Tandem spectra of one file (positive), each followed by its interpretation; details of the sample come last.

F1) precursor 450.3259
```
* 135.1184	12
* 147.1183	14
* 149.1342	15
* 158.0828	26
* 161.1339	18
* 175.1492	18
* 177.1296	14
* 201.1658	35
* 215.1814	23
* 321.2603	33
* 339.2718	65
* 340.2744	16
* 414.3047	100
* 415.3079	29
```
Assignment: [M+H]+ of C26H43NO5, probably Glycoursodeoxycholic acid, CC(CCC(=O)NCC(=O)O)C1CCC2C3C(O)CC4CC(O)CCC4(C)C3CCC12C. Likely class: Steroids and steroid derivatives. RT = 319 s.
Peak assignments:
- 414.3047 C26H40NO3+ (loss of 2 H2O)
- 339.2718 C24H35O+
- 321.2603 C24H33+
- 215.1814 C16H23+
- 201.1658 C15H21+
- 177.1296 C12H17O+
- 175.1492 C13H19+
- 161.1339 C12H17+
- 158.0828 C7H12NO3+
- 149.1342 C11H17+
- 147.1183 C11H15+
- 135.1184 C10H15+
Candidates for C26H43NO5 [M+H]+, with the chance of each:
- Glycoursodeoxycholic acid, CC(CCC(=O)NCC(=O)O)C1CCC2C3C(O)CC4CC(O)CCC4(C)C3CCC12C, p=84%
- glycodeoxycholic acid, CC(CCC(=O)NCC(=O)O)C1CCC2C3CCC4CC(O)CCC4(C)C3CC(O)C12C, p=3%
- not listed, p=13%

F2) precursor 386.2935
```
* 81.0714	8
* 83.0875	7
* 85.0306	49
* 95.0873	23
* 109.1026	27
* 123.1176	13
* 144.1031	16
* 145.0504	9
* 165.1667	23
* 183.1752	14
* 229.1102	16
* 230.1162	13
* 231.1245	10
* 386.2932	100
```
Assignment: A weak lead: CAR 14:1;O, C21H39NO5, [M+H]+. This scan alone may not settle the call. RT = 323 s.
Peak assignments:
- 386.2932 C21H40NO5+ (precursor)
- 231.1245 C11H19O5+
- 229.1102 C11H17O5+
- 183.1752 C12H23O+
- 145.0504 C6H9O4+
- 144.1031 C7H14NO2+
- 123.1176 C9H15+
- 109.1026 C8H13+
- 95.0873 C7H11+
- 85.0306 C4H5O2+
- 83.0875 C6H11+
- 81.0714 C6H9+

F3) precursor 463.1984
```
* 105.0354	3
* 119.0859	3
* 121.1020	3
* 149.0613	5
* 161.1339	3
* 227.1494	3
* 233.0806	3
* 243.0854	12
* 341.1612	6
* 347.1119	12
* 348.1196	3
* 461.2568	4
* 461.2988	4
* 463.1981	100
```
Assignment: Tentative composition C22H32NaO9+. This scan alone may not settle the call. RT = 324 s.
Peak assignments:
- 463.1981 C22H32NaO9+ (precursor)
- 347.1119 C16H20NaO7+
- 161.1339 C12H17+
- 149.0613 C9H9O2+
- 121.1020 C9H13+
- 119.0859 C9H11+
- 105.0354 C7H5O+

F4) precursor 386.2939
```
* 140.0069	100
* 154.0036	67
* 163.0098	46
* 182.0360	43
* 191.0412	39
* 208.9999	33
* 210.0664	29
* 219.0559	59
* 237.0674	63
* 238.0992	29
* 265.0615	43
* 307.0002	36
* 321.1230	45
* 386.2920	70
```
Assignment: The ion is C21H40NO5+. This scan alone may not settle the call. Some main peaks are unassigned, so the spectrum may be mixed. RT = 325 s

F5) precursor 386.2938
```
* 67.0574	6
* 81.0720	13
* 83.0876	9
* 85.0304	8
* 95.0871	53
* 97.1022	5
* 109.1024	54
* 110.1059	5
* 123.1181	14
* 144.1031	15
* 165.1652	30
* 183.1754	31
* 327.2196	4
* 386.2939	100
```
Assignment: C21H40NO5+; most likely C21H39NO5 as [M+H]+. No structure assigned. RT = 327 s.
Peak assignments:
- 386.2939 C21H40NO5+ (precursor)
- 327.2196 C18H31O5+ (loss of C3H9N)
- 183.1754 C12H23O+
- 165.1652 C12H21+
- 144.1031 C7H14NO2+
- 123.1181 C9H15+
- 109.1024 C8H13+
- 97.1022 C7H13+
- 95.0871 C7H11+
- 85.0304 C4H5O2+
- 83.0876 C6H11+
- 81.0720 C6H9+

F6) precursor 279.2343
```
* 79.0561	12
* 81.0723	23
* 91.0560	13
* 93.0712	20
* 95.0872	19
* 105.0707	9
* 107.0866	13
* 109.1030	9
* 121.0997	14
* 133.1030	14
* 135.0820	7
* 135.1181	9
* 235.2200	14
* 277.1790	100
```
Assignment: Tentative composition C18H31O2+. Some main peaks are unassigned, so the spectrum may be mixed. RT = 328 s

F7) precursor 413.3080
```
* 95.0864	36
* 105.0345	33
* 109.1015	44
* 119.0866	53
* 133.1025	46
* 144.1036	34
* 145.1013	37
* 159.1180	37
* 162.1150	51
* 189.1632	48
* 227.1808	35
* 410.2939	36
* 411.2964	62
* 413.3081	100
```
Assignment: The ion is C27H41O3+. Likely class: Steroids and steroid derivatives. This scan alone may not settle the call. RT = 333 s.
Peak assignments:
- 413.3081 C27H41O3+ (precursor)
- 227.1808 C17H23+
- 189.1632 C14H21+
- 159.1180 C12H15+
- 145.1013 C11H13+
- 133.1025 C10H13+
- 119.0866 C9H11+
- 109.1015 C8H13+
- 105.0345 C7H5O+
- 95.0864 C7H11+

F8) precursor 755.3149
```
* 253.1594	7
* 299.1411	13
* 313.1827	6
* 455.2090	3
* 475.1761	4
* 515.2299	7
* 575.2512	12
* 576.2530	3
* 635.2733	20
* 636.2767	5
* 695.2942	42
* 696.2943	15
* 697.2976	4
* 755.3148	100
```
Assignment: Tentative composition C34H52NaO17+. RT = 336 s.
Peak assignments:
- 755.3148 C34H52NaO17+ (precursor)
- 575.2512 C28H40NaO11+
- 475.1761 C19H32NaO12+

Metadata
Organism: Homo sapiens
Mass spectrometer: maXis
Preparation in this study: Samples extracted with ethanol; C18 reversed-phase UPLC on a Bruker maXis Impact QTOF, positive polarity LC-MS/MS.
Method: C18 RP-UPLC maXis Impact positive mode
Clinical group: healthy late preterm infant
Material: feces
Tags: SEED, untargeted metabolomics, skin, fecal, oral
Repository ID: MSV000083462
